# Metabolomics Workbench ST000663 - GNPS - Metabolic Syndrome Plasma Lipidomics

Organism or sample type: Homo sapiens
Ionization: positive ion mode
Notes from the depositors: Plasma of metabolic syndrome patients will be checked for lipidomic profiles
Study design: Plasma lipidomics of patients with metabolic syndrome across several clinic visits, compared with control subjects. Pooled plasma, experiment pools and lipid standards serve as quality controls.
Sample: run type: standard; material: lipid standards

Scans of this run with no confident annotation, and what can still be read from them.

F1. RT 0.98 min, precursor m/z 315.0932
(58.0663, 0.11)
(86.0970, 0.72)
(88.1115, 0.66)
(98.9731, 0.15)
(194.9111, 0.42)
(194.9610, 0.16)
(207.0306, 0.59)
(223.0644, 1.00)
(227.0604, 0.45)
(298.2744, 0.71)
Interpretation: Likely siloxane background ion. A better scan would help confirm this.

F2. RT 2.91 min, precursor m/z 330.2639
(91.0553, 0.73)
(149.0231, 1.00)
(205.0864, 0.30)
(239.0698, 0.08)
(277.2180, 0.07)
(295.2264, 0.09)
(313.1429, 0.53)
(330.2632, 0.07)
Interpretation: Main product ions: 295.2264 C18H31O3+, 277.2180 C18H29O2+, 91.0553 C7H7+. Composition C18H36NO4+; not identified further.

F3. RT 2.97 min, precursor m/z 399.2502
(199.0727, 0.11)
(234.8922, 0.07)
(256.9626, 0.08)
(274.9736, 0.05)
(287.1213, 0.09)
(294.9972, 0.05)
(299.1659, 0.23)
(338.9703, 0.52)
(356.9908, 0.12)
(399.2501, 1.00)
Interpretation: Best ion formula, uncertain: C18H40O7P+.

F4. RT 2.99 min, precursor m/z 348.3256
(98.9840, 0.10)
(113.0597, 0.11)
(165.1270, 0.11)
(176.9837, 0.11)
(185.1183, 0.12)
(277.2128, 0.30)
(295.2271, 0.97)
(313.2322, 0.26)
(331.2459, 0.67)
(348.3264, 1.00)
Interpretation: Best ion formula, uncertain: C23H42NO+. Some main peaks are unassigned, so the spectrum may be mixed.

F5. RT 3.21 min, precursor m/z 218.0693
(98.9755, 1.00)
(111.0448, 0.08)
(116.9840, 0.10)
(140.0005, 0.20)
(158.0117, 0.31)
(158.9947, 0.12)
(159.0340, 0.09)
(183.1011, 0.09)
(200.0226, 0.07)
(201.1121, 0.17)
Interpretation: Probably not a sample metabolite as such: calcium adduct ion, CaC7H16NO4+.

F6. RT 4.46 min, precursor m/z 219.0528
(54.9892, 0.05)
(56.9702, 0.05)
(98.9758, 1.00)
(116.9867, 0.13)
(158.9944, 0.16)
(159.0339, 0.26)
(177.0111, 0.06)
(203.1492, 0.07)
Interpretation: Likely metal adduct ion.

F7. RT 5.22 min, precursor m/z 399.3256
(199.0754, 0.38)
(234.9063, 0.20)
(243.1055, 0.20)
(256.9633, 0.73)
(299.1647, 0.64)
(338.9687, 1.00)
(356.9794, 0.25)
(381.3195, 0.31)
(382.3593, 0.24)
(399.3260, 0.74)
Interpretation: Best ion formula, uncertain: C27H43O2+.

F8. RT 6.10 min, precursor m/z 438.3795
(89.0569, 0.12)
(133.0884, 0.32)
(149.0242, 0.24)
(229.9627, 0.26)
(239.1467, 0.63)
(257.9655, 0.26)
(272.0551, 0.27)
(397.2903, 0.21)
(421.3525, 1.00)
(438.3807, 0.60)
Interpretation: Mass differences fit NH3 to 421.3525.

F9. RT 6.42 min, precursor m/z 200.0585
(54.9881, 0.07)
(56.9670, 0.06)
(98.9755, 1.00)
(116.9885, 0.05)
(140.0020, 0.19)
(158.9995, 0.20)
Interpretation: Probably not a sample metabolite as such: calcium adduct ion, CaC7H14NO3+.

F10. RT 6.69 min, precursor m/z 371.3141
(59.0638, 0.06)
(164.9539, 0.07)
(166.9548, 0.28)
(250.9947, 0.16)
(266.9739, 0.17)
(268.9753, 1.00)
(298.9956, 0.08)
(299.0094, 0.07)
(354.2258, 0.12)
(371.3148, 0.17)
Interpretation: Best ion formula, uncertain: C22H43O4+. The call may need more than this one scan. Some main peaks are unassigned, so the spectrum may be mixed.

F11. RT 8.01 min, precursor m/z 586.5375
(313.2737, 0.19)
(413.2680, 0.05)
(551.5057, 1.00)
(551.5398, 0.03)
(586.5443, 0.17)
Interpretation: Peaks explained: 551.5057 C35H67O4+, 313.2737 C19H37O3+. Best ion formula, uncertain: C35H72NO5+.

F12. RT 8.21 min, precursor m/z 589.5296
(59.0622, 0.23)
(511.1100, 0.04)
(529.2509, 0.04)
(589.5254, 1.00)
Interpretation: Composition C37H69N2O3+; not identified further. Another ion of the same compound would help confirm this.

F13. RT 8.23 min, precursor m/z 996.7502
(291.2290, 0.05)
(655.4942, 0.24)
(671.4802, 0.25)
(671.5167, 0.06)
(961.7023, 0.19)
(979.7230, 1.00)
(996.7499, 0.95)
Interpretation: Fragment formulas: 979.7230 C60H99O10+, 655.4942 C41H67O6+. Best ion formula, uncertain: C60H102NO10+.

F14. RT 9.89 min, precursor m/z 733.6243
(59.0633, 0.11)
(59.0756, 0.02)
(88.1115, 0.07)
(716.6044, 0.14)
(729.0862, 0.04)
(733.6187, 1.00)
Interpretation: Mass differences fit NH3 to 716.6044. By mass alone: 88.1115 C5H14N+.

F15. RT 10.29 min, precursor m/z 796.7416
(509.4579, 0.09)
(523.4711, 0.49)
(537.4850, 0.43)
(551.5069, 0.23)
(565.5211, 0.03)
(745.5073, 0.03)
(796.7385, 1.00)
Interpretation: Fragments: 565.5211 C36H69O4+, 551.5069 C35H67O4+, 537.4850 C34H65O4+, 523.4711 C33H63O4+, 509.4579 C32H61O4+. Best ion formula, uncertain: C49H98NO6+.

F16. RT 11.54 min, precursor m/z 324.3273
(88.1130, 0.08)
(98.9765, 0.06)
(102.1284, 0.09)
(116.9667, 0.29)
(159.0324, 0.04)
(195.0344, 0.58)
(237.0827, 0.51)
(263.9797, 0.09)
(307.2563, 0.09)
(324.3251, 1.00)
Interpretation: By mass alone: 102.1284 C6H16N+, 88.1130 C5H14N+.

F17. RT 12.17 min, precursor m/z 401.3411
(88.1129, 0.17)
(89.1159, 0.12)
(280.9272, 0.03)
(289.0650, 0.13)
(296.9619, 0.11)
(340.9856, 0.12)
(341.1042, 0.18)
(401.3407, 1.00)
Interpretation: Best ion formula, uncertain: C27H45O2+. A better scan would help confirm this.

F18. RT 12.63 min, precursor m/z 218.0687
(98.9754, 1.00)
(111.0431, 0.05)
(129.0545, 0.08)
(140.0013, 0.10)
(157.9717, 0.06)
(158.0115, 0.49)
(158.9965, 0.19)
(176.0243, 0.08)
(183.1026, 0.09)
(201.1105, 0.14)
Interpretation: Probably not a sample metabolite as such: calcium adduct ion, CaC7H16NO4+.

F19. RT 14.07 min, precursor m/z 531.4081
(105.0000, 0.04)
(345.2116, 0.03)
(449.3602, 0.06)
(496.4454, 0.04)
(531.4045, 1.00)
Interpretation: Assigned ions: 449.3602 C28H49O4+, 105.0000 C3H5O2S+. Best ion formula, uncertain: C30H59O5S+.
Chance of each structure for C30H58O5S [M+H]+: Didodecyl 3,3'-sulphinylbispropionate, CCCCCCCCCCCCOC(=O)CC[S+]([O-])CCC(=O)OCCCCCCCCCCCC 0.43; not listed 0.57

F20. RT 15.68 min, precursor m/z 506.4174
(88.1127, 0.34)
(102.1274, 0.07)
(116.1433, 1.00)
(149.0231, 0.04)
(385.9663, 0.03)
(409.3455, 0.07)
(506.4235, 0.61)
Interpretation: Formula candidates: C31H56NO4+ (score 0.71, explains 93%). If C31H56NO4+: fragments: 409.3455 C29H45O+, 149.0231 C8H5O3+, 116.1433 C7H18N+, 102.1274 C6H16N+, 88.1127 C5H14N+.

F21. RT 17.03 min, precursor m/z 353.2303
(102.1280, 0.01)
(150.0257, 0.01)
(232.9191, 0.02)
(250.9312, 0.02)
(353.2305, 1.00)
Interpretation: Best ion formula, uncertain: C20H33O5+.

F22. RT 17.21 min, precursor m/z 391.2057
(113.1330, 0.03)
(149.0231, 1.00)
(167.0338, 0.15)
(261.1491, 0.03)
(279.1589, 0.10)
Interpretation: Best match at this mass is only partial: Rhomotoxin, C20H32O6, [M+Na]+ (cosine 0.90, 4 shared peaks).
